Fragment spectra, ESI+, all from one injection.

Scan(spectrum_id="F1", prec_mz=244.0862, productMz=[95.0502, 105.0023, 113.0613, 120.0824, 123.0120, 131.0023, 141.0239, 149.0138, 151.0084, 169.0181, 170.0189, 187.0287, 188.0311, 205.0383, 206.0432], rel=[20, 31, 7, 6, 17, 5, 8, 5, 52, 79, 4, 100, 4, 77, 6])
Reads as calcium adduct ion (CaC9H18NO4+). RT 220 s.

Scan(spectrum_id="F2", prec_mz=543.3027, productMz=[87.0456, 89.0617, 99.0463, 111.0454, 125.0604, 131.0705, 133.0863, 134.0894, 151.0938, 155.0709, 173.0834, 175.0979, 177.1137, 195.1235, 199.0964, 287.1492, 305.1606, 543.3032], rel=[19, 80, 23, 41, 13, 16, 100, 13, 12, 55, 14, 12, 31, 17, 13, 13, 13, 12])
C24H47O13+; most likely C24H46O13 as [M+H]+. No structure assigned. RT 221 s.
Chance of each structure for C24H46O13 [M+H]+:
- OCCOCCOCCOCCOCCOC1COC2C(OCCOCCOCCOCCO)COC12 (in silico): 0.09
- O=C(O)CCCCC(=O)OCCOCCOCCOCCOCCOCCOCCOCCOCCO: 0.04
- something else: 0.87
Assigned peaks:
- 543.3032 = C24H47O13+ (precursor)
- 305.1606 = C14H25O7+
- 287.1492 = C14H23O6+
- 195.1235 = C8H19O5+
- 177.1137 = C8H17O4+
- 175.0979 = C8H15O4+
- 155.0709 = C8H11O3+
- 133.0863 = C6H13O3+
- 131.0705 = C6H11O3+
- 125.0604 = C7H9O2+
- 111.0454 = C6H7O2+

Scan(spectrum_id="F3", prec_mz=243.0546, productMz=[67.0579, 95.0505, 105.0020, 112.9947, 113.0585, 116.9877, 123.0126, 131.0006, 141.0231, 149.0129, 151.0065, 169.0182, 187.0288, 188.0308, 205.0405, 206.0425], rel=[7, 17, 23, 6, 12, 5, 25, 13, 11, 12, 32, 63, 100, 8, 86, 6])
Reads as calcium adduct ion (CaC9H15O5+). RT 225 s.

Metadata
Source given for the study: food metagenome
Instrument: maXis
Extract: ethanol
Method: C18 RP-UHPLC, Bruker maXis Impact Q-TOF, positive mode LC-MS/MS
Material: food and beverage
Title: Global Foodomics dataset 3500
